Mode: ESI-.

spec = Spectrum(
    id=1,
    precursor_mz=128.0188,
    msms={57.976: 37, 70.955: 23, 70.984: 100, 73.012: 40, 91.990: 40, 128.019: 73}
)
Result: Likely inorganic or metal-containing ion. The spectrum may be mixed. RT 1.4 min. Energy setting: 53.

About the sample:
Species: Mus musculus
Mass spectrometer: Thermo Q Exactive Orbitrap
Treatment: intracerebroventricular leptin
Dose: 3 µg per mouse
Time: 4 h after injection
Material: duodenum intestinal content
Sample metadata: sample source: Intestinal content; treatment group: Leptin
Study: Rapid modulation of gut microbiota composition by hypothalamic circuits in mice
